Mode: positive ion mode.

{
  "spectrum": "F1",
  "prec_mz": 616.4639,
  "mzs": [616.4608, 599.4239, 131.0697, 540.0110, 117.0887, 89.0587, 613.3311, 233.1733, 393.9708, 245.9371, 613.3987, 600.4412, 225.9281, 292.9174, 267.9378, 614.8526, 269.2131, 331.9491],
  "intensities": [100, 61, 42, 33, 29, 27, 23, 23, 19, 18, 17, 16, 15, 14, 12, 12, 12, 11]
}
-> Best ion formula, uncertain: C30H66NO11+. This scan alone may not settle the call. RT = 5.0 min

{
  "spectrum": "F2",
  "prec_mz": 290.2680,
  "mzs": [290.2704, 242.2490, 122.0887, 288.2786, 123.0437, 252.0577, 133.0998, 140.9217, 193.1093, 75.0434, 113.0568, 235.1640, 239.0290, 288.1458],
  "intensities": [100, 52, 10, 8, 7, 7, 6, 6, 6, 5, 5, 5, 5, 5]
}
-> Best ion formula, uncertain: C16H36NO3+. This scan alone may not settle the call. RT = 4.8 min

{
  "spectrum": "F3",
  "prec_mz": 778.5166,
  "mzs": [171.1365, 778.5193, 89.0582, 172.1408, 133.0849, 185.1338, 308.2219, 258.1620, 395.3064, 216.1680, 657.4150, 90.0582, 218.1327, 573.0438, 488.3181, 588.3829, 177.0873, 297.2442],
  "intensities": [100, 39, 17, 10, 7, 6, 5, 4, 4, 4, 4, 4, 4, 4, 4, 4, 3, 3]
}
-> Composition C36H76NO16+; not identified further. This ion alone may not settle the call. RT = 5.0 min

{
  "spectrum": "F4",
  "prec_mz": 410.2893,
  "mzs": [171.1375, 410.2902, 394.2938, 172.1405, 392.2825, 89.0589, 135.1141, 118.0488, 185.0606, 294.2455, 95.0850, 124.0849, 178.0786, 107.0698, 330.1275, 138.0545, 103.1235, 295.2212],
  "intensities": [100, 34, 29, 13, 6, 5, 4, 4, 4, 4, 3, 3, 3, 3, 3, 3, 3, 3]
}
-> Best ion formula, uncertain: C23H40NO5+. (p = 0.63). RT = 4.9 min

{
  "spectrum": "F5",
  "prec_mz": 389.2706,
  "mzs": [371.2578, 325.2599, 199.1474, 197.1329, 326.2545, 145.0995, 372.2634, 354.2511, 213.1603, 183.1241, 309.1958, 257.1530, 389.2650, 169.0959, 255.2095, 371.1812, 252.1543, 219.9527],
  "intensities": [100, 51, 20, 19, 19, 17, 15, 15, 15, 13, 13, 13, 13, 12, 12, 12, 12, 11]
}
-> Neutral losses: H2O to 371.2578. Composition C24H37O4+; not identified further. This scan alone may not settle the call. RT = 5.1 min

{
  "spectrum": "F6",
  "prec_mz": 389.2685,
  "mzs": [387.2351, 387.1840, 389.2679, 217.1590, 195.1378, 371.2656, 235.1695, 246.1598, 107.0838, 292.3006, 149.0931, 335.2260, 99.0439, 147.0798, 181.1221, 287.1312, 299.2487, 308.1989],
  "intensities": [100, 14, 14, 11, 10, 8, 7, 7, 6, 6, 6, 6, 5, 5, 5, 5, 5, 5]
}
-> Best ion formula, uncertain: C24H37O4+. Some main peaks are unassigned, so the spectrum may be mixed. RT = 4.8 min

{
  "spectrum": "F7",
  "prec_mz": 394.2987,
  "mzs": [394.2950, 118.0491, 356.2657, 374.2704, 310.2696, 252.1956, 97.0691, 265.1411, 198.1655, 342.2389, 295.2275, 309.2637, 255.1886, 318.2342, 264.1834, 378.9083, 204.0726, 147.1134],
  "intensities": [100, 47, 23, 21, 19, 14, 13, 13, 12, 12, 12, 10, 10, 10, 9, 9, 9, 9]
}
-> By mass alone: 118.0491 C4H8NO3+. RT = 5.1 min

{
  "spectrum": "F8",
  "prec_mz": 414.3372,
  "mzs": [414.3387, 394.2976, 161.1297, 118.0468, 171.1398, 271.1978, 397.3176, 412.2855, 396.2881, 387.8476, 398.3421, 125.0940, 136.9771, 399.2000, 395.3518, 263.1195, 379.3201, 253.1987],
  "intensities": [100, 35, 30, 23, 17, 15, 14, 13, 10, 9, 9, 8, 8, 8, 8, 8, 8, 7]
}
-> Best ion formula, uncertain: C27H44NO2+. RT = 5.0 min

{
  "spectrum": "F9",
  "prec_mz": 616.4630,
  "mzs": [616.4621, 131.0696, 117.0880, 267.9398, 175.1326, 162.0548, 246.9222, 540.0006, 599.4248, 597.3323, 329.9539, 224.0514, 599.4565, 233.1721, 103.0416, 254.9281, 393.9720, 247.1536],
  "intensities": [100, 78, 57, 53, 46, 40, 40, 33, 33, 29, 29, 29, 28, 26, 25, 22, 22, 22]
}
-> Composition C30H66NO11+; not identified further. This scan alone may not settle the call. Some main peaks are unassigned, so the spectrum may be mixed. RT = 5.0 min

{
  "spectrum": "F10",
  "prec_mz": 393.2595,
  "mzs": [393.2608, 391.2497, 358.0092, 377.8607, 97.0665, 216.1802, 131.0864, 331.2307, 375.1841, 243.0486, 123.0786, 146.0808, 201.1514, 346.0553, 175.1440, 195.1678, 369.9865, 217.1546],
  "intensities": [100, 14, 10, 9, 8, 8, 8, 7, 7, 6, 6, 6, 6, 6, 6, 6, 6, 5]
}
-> By mass alone: 146.0808 C6H12NO3+. RT = 4.8 min

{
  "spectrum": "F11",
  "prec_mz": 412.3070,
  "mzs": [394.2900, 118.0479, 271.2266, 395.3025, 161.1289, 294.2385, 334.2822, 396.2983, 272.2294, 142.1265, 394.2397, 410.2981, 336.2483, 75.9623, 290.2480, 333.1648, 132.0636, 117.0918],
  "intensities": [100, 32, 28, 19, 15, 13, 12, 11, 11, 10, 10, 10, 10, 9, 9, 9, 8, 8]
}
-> Best ion formula, uncertain: C23H42NO5+. This scan alone may not settle the call. Some main peaks are unassigned, so the spectrum may be mixed. RT = 4.8 min

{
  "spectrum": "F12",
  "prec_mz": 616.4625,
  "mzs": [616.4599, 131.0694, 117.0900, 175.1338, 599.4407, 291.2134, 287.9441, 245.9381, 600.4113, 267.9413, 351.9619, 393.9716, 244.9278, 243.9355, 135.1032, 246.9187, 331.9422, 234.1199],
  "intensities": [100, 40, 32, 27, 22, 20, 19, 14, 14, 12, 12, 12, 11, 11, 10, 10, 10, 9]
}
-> Best ion formula, uncertain: C30H66NO11+. This scan alone may not settle the call. RT = 5.0 min

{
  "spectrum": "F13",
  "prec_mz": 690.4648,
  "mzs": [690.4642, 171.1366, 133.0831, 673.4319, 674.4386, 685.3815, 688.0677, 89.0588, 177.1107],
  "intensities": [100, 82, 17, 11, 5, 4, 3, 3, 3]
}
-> Best ion formula, uncertain: C32H68NO14+. This scan alone may not settle the call. (p = 0.81). RT = 5.0 min.
Possible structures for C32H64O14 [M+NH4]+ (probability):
- CCCCC(CC)C(=O)OCCOCCOCCOCCOCCOCCOCCOCCOCCOCCOOCCCCO 13%
- CCCCCCCC(=O)OCCOCCOCCOCCOCCOCCOCCOCCOCCOCCOCCOCCO 7%
- CCCCC(CC)C(=O)OCCOCCOCCOCCOCCOCCOCCOCCOCCOCCOCCOCCO 3%
- none of these 77%

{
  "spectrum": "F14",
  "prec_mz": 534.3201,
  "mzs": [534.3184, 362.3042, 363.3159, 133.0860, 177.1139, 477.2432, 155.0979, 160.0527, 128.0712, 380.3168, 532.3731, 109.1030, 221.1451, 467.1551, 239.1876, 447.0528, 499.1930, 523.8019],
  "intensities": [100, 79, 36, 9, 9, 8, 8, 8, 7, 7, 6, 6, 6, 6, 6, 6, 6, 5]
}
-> Best ion formula, uncertain: C33H44NO5+. This ion alone may not settle the call. RT = 4.8 min

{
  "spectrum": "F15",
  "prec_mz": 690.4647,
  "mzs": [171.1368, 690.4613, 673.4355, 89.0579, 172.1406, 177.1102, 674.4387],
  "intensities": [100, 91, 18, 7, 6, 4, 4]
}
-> Neutral losses: NH3 to 673.4355. Best ion formula, uncertain: C32H68NO14+. This scan alone may not settle the call. (p = 0.81). RT = 5.0 min.
Possible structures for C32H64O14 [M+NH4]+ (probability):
- CCCCC(CC)C(=O)OCCOCCOCCOCCOCCOCCOCCOCCOCCOCCOOCCCCO 13%
- CCCCCCCC(=O)OCCOCCOCCOCCOCCOCCOCCOCCOCCOCCOCCOCCO 7%
- CCCCC(CC)C(=O)OCCOCCOCCOCCOCCOCCOCCOCCOCCOCCOCCOCCO 3%
- none of these 77%

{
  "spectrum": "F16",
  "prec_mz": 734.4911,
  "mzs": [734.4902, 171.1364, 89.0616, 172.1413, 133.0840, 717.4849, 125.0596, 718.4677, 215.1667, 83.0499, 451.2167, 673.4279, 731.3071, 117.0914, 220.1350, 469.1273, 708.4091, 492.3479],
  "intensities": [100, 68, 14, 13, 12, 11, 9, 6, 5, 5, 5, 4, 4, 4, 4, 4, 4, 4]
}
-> Composition C34H72NO15+; not identified further. This scan alone may not settle the call. RT = 5.0 min

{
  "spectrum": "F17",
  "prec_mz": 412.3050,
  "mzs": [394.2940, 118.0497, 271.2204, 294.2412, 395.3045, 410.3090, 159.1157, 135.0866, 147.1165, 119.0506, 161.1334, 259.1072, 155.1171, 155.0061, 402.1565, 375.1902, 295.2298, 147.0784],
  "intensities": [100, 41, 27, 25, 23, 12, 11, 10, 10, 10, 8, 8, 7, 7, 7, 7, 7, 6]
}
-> Neutral losses: H2O to 394.2940. Best ion formula, uncertain: C23H42NO5+. (p = 0.82). RT = 4.8 min

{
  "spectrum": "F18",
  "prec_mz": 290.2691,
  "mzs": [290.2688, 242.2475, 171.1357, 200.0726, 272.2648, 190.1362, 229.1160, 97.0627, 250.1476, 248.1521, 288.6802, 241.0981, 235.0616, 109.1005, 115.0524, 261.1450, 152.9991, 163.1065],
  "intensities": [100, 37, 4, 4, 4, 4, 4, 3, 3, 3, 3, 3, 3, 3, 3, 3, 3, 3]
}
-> Best ion formula, uncertain: C16H36NO3+. (p = 0.87). RT = 4.9 min

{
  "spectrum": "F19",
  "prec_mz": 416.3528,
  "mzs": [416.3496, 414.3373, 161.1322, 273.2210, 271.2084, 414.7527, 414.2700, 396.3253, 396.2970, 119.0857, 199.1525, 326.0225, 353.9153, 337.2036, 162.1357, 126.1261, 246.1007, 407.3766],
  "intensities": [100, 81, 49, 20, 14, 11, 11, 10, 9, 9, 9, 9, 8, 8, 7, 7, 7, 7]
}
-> Composition C27H46NO2+; not identified further. RT = 4.8 min

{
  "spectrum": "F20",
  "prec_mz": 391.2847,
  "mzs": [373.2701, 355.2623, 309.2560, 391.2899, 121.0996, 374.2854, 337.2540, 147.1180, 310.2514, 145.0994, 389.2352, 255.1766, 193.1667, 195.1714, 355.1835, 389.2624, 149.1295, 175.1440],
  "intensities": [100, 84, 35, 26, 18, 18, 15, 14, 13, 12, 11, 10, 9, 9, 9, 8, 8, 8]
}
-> Neutral losses: 2 H2O to 355.2623, 3 H2O to 337.2540. Composition C24H39O4+; not identified further. This scan alone may not settle the call. RT = 5.1 min

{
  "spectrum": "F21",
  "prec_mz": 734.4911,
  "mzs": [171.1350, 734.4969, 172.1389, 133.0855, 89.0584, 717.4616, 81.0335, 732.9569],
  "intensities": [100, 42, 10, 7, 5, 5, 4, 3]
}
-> Best ion formula, uncertain: C34H72NO15+. This ion alone may not settle the call. Some main peaks are unassigned, so the spectrum may be mixed. RT = 5.0 min

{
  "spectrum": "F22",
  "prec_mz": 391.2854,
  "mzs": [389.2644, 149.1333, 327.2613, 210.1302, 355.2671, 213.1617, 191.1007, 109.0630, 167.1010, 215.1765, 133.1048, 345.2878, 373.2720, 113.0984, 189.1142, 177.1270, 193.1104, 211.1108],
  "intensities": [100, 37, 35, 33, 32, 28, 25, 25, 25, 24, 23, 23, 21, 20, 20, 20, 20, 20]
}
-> Composition C24H39O4+; not identified further. This scan alone may not settle the call. Some main peaks are unassigned, so the spectrum may be mixed. RT = 4.9 min

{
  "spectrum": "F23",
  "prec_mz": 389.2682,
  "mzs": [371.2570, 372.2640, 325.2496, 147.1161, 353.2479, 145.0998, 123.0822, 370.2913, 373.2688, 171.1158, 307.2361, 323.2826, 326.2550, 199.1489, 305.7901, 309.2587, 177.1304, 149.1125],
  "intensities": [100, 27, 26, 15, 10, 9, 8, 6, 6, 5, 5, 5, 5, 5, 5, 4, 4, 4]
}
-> Neutral losses: H2O to 371.2570. Tentatively 3,12-Diketocholanic acid, CC(CCC(=O)O)C1CCC2C3CCC4CC(=O)CCC4(C)C3CC(=O)C12C (C24H36O4, [M+H]+). Class: Steroids and steroid derivatives. This scan alone may not settle the call. (p = 0.52). RT = 5.1 min.
Possible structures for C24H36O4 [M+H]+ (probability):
- 3,12-Diketocholanic acid, CC(CCC(=O)O)C1CCC2C3CCC4CC(=O)CCC4(C)C3CC(=O)C12C 52%
- 3,11-Dioxo-5beta-cholan-24-oic Acid, CC(CCC(=O)O)C1CCC2C3CCC4CC(=O)CCC4(C)C3C(=O)CC12C 3%
- 7,12-Dioxo-5beta-cholan-24-oic acid, CC(CCC(=O)O)C1CCC2C3C(=O)CC4CCCCC4(C)C3CC(=O)C12C 3%
- none of these 42%

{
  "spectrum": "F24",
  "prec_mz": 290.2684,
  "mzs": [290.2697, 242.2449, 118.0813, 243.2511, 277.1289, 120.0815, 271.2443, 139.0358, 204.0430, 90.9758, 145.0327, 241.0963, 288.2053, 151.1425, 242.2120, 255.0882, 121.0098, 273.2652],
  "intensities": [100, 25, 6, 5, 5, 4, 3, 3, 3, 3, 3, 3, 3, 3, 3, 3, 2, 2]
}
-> Composition C16H36NO3+; not identified further. This scan alone may not settle the call. RT = 4.8 min

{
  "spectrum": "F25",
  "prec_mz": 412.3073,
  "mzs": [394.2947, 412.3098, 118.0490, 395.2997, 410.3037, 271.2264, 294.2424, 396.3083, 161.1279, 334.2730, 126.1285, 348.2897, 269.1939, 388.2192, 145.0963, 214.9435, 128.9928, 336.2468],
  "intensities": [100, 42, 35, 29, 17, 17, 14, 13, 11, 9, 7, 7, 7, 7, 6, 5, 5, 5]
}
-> Neutral losses: H2O to 394.2947. Best ion formula, uncertain: C23H42NO5+. (p = 0.60). RT = 4.8 min

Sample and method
Species: Homo sapiens
Instrument: maXis
Study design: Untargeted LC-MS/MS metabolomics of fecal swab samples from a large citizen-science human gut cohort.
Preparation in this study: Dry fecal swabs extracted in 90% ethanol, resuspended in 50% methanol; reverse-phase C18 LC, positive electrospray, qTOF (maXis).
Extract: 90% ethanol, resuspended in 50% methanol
Material: feces
Dataset: AmericanGut3K dataset
Repository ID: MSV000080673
